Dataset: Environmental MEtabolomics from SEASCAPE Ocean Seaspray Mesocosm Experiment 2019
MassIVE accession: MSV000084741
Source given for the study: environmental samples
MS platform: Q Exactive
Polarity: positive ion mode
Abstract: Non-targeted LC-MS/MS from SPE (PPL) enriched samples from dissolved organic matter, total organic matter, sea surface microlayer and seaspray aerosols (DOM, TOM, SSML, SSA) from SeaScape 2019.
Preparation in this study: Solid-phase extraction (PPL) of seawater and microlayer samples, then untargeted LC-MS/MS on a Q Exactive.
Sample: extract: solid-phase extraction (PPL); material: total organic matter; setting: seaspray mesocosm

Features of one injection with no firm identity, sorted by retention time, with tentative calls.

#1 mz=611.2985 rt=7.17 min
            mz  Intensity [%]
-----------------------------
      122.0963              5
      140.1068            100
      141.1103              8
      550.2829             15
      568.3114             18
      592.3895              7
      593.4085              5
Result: By mass alone: 140.1068 C8H14NO+, 122.0963 C8H12N+. Formula: undetermined. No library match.

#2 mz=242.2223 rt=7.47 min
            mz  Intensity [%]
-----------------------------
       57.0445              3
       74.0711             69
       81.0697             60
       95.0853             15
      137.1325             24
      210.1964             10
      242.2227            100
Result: C13H28N3O+; most likely C13H27N3O as [M+H]+. No structure assigned. Confidence 0.78.
Peak formulas, by exact mass: m/z 57.0445 C2H5N2+; m/z 81.0697 C6H9+; m/z 95.0853 C7H11+; m/z 137.1325 C10H17+; m/z 210.1964 C12H24N3+ (CH4O lost); m/z 242.2227 C13H28N3O+ precursor

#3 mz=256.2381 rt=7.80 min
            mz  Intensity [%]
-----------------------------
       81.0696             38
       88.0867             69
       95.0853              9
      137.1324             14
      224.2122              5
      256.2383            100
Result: Candidate ion formulas, none certain: C14H30N3O+ (score 0.86, explains 82%). Top candidate: [M+H]+ of C14H29N3O. If C14H30N3O+: fragment formulas: 224.2122 C13H26N3+, 137.1324 C10H17+, 95.0853 C7H11+, 88.0867 C3H10N3+, 81.0696 C6H9+. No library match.

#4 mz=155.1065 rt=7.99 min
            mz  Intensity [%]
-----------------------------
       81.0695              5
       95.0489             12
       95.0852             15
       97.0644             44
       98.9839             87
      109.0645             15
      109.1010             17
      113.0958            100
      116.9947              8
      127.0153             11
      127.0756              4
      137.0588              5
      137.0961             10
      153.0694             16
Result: C9H15O2+; most likely C9H14O2 as [M+H]+. No structure assigned. Confidence 0.83.
Peak formulas, by exact mass: m/z 81.0695 C6H9+ (C3H6O2 lost); m/z 95.0489 C6H7O+ (C3H8O lost); m/z 95.0852 C7H11+ (C2H4O2 lost); m/z 97.0644 C6H9O+ (C3H6O lost); m/z 109.0645 C7H9O+ (C2H6O lost); m/z 109.1010 C8H13+ (CH2O2 lost); m/z 113.0958 C7H13O+ (C2H2O lost); m/z 127.0756 C7H11O2+ (C2H4 lost); m/z 137.0961 C9H13O+ (H2O lost)
Structure candidates for C9H14O2 [M+H]+, most likely first: non-5-ene-2,4-dione, CCCC=CC(=O)CC(C)=O, p=23%; 4-methyloct-3-ene-2,7-dione, CC(=O)C=C(C)CCC(C)=O, p=10%; 3-ethylideneheptane-2,6-dione, CC=C(CCC(C)=O)C(C)=O, p=5%; non-3-ene-2,7-dione, CCC(=O)CCC=CC(C)=O, p=3%; none of these, p=59%

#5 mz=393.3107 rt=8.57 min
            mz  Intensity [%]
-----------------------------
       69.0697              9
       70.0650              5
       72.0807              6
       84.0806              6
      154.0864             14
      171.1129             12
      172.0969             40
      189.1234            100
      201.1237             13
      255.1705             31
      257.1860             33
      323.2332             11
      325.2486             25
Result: C23H41N2O3+; most likely C23H40N2O3 as [M+H]+. No structure assigned. Confidence 0.85.
Peak formulas, by exact mass: m/z 69.0697 C5H9+; m/z 70.0650 C4H8N+; m/z 72.0807 C4H10N+; m/z 84.0806 C5H10N+; m/z 154.0864 C8H12NO2+; m/z 171.1129 C8H15N2O2+; m/z 172.0969 C8H14NO3+; m/z 189.1234 C8H17N2O3+; m/z 201.1237 C9H17N2O3+; m/z 255.1705 C13H23N2O3+; m/z 257.1860 C13H25N2O3+; m/z 323.2332 C18H31N2O3+ (C5H10 lost); m/z 325.2486 C18H33N2O3+ (C5H8 lost)

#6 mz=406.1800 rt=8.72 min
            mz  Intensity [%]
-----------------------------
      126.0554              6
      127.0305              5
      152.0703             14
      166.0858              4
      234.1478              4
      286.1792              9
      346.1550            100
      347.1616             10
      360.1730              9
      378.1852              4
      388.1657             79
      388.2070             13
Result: By mass alone: 152.0703 C8H10NO2+, 126.0554 C6H8NO2+. Formula: undetermined. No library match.

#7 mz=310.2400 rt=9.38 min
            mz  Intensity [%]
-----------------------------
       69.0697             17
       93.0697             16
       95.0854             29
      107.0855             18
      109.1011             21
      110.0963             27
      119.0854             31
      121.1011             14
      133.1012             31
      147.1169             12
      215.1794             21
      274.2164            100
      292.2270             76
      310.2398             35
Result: Best ion formula, uncertain: C18H32NO3+. Confidence 0.79.
Peak formulas, by exact mass: m/z 69.0697 C5H9+; m/z 93.0697 C7H9+; m/z 95.0854 C7H11+; m/z 107.0855 C8H11+; m/z 109.1011 C8H13+; m/z 110.0963 C7H12N+; m/z 119.0854 C9H11+; m/z 121.1011 C9H13+; m/z 133.1012 C10H13+; m/z 147.1169 C11H15+; m/z 215.1794 C16H23+ (C2H9NO3 lost); m/z 274.2164 C18H28NO+ (2 H2O lost); m/z 292.2270 C18H30NO2+ (H2O lost); m/z 310.2398 C18H32NO3+ precursor

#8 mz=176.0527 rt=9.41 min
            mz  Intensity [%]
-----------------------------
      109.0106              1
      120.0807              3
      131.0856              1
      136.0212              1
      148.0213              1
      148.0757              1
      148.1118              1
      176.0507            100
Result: C10H10NS+; most likely C10H9NS as [M+H]+. No structure assigned.

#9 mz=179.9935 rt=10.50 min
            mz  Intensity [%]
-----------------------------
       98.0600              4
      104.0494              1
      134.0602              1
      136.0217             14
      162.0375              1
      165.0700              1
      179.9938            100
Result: Best ion formula, uncertain: C8H6NS2+. May be an in-source fragment. Confidence 0.57.
Peak formulas, by exact mass: m/z 104.0494 C7H6N+ (CS2 lost); m/z 136.0217 C7H6NS+ (CS lost); m/z 179.9938 C8H6NS2+ precursor

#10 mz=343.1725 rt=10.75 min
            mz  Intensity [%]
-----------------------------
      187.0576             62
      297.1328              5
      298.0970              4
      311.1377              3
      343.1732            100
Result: Candidate ion formulas, none certain: C21H27O2S+ (score 0.30, explains 39%). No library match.

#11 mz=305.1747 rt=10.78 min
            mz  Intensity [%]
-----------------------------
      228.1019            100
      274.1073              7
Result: The ion is C18H25O4+. This scan alone may not settle the call. Some main peaks are unassigned, so the spectrum may be mixed.

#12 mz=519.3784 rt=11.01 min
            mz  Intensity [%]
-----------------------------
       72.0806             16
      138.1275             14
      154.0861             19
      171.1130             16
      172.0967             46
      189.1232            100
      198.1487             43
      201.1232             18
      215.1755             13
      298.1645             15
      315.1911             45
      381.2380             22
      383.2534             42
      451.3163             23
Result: C30H51N2O5+; most likely C30H50N2O5 as [M+H]+. No structure assigned. Confidence 0.82.
Peak formulas, by exact mass: m/z 72.0806 C4H10N+; m/z 138.1275 C9H16N+; m/z 154.0861 C8H12NO2+; m/z 171.1130 C8H15N2O2+; m/z 172.0967 C8H14NO3+; m/z 189.1232 C8H17N2O3+; m/z 198.1487 C11H20NO2+; m/z 201.1232 C9H17N2O3+; m/z 215.1755 C11H23N2O2+; m/z 298.1645 C15H24NO5+; m/z 315.1911 C15H27N2O5+; m/z 381.2380 C20H33N2O5+; m/z 383.2534 C20H35N2O5+; m/z 451.3163 C25H43N2O5+ (C5H8 lost)

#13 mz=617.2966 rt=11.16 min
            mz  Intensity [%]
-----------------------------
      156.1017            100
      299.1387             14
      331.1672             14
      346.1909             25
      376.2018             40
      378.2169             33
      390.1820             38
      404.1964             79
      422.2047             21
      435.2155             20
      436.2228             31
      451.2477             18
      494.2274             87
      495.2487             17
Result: By mass alone: 156.1017 C8H14NO2+. Formula: undetermined. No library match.

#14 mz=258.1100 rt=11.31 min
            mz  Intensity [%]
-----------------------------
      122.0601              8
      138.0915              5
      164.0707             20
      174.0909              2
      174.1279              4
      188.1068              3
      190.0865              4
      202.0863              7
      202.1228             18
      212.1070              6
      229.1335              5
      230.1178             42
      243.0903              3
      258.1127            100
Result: Best ion formula, uncertain: C15H16NO3+. Confidence 0.63.
Peak formulas, by exact mass: m/z 122.0601 C7H8NO+; m/z 138.0915 C8H12NO+; m/z 164.0707 C9H10NO2+ (C6H6O lost); m/z 174.0909 C11H12NO+ (C4H4O2 lost); m/z 174.1279 C12H16N+ (C3O3 lost); m/z 188.1068 C12H14NO+ (C3H2O2 lost); m/z 190.0865 C11H12NO2+ (C4H4O lost); m/z 202.0863 C12H12NO2+ (C3H4O lost); m/z 202.1228 C13H16NO+ (C2O2 lost); m/z 212.1070 C14H14NO+ (CH2O2 lost); m/z 230.1178 C14H16NO2+ (CO lost); m/z 258.1127 C15H16NO3+ precursor

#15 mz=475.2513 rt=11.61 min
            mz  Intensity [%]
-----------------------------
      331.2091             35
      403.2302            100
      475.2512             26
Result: C21H40NaO10+; most likely C21H40O10 as [M+Na]+. No structure assigned. Likely class: Carboxylic acids and derivatives. Confidence 0.84.
Peak formulas, by exact mass: m/z 331.2091 C15H32NaO6+; m/z 403.2302 C18H36NaO8+ (C3H4O2 lost); m/z 475.2512 C21H40NaO10+ precursor

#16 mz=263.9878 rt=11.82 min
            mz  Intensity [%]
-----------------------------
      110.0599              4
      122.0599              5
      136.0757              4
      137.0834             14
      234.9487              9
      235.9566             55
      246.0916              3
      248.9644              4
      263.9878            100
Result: Losses from the precursor: C2H4 to 235.9566. Candidate ion formulas, none certain: C12H7ClNO2S+ (score 0.09, explains 36%). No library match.

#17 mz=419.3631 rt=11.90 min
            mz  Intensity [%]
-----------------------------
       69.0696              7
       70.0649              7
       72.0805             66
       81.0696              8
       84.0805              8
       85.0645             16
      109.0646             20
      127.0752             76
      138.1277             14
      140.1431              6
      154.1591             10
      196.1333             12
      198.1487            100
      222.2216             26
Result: Candidate ion formulas, none certain: C26H47N2O2+ (score 0.76, explains 97%). Top candidate: [M+H]+ of C26H46N2O2. If C26H47N2O2+: assigned ions: 222.2216 C15H28N+, 198.1487 C11H20NO2+, 196.1333 C11H18NO2+, 154.1591 C10H20N+, 140.1431 C9H18N+, 138.1277 C9H16N+, 127.0752 C7H11O2+, 109.0646 C7H9O+, 85.0645 C5H9O+, 84.0805 C5H10N+, 81.0696 C6H9+, 72.0805 C4H10N+, 70.0649 C4H8N+, 69.0696 C5H9+. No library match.

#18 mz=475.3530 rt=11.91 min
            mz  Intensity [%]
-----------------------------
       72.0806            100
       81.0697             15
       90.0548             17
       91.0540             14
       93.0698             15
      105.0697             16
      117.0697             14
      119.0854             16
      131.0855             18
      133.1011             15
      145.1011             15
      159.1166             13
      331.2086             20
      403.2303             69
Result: Best ion formula, uncertain: C28H47N2O4+. Confidence 0.65.
Peak formulas, by exact mass: m/z 72.0806 C4H10N+; m/z 81.0697 C6H9+; m/z 90.0548 C3H8NO2+; m/z 91.0540 C7H7+; m/z 93.0698 C7H9+; m/z 105.0697 C8H9+; m/z 117.0697 C9H9+; m/z 119.0854 C9H11+; m/z 131.0855 C10H11+; m/z 133.1011 C10H13+; m/z 145.1011 C11H13+; m/z 159.1166 C12H15+

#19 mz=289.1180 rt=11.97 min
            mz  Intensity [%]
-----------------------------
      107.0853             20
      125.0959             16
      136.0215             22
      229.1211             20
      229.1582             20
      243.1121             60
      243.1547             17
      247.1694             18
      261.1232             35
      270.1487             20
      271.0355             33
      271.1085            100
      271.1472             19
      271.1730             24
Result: Losses from the precursor: H2O to 271.1085, CO to 261.1232, CH2O2 to 243.1121. Candidate ion formulas, none certain: C15H17N2O4+ (score 0.89, explains 49%). Top candidate: [M+H]+ of C15H16N2O4. If C15H17N2O4+: fragments: 271.1085 C15H15N2O3+, 261.1232 C14H17N2O3+, 243.1121 C14H15N2O2+, 125.0959 C8H13O+, 107.0853 C8H11+. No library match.

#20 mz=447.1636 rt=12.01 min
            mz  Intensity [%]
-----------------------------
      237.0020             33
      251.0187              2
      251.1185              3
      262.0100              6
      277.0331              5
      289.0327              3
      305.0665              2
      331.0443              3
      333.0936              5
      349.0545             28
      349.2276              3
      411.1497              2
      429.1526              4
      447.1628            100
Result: Losses from the precursor: H2O to 429.1526. Candidate ion formulas, none certain: C17H28N4O8P+ (score 0.17, explains 82%). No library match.

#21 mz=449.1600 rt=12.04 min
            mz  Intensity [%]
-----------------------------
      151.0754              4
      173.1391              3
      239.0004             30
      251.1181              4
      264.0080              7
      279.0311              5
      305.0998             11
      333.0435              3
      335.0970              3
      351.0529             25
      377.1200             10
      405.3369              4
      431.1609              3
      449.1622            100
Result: By mass alone: 173.1391 C7H17N4O+, 151.0754 C9H11O2+. Formula: undetermined. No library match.

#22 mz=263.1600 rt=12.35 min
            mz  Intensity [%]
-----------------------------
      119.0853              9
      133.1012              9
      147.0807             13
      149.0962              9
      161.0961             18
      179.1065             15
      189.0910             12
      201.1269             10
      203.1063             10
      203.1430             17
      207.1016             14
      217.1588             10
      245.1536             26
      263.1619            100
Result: Formula: undetermined. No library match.

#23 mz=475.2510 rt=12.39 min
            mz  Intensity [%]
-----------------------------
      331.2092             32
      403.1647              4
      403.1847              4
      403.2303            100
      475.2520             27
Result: C21H40NaO10+; most likely C21H40O10 as [M+Na]+. No structure assigned. This scan alone may not settle the call. Confidence 0.78.
Peak formulas, by exact mass: m/z 331.2092 C15H32NaO6+; m/z 403.2303 C18H36NaO8+ (C3H4O2 lost); m/z 475.2520 C21H40NaO10+ precursor

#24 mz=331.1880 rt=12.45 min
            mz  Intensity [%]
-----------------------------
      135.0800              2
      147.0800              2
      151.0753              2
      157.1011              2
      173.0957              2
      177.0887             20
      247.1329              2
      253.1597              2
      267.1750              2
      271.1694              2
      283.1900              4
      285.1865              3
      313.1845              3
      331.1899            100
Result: By mass alone: 151.0753 C9H11O2+, 135.0800 C9H11O+. Formula: undetermined. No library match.

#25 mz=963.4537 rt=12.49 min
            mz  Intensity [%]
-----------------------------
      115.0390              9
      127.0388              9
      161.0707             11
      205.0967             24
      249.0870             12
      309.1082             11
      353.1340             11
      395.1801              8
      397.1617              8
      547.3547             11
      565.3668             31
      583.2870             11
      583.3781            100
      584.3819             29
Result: By mass alone: 127.0388 C6H7O3+, 115.0390 C5H7O3+. Formula: undetermined. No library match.

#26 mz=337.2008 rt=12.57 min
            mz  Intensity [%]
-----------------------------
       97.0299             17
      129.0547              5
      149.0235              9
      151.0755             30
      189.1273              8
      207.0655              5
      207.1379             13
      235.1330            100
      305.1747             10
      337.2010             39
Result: C19H29O5+; most likely C19H28O5 as [M+H]+. No structure assigned. Confidence 0.87.
Peak formulas, by exact mass: m/z 129.0547 C6H9O3+; m/z 149.0235 C8H5O3+; m/z 151.0755 C9H11O2+; m/z 189.1273 C13H17O+; m/z 207.0655 C11H11O4+; m/z 207.1379 C13H19O2+; m/z 235.1330 C14H19O3+; m/z 305.1747 C18H25O4+ (CH4O lost); m/z 337.2010 C19H29O5+ precursor

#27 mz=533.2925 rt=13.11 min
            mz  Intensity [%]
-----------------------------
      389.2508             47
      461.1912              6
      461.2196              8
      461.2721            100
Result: Best ion formula, uncertain: C24H46NaO11+. This scan alone may not settle the call. Confidence 0.73.
Peak formulas, by exact mass: m/z 389.2508 C18H38NaO7+; m/z 461.2721 C21H42NaO9+ (C3H4O2 lost)

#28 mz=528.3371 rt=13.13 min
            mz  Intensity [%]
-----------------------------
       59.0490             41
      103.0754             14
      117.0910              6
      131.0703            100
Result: C24H50NO11+; most likely C24H46O11 as [M+NH4]+. No structure assigned. Confidence 0.87.
Peak formulas, by exact mass: m/z 59.0490 C3H7O+; m/z 103.0754 C5H11O2+; m/z 117.0910 C6H13O2+; m/z 131.0703 C6H11O3+

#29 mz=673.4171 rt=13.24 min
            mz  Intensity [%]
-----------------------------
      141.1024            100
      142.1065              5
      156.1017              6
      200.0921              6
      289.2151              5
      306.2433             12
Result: By mass alone: 156.1017 C8H14NO2+, 141.1024 C7H13N2O+. Formula: undetermined. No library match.
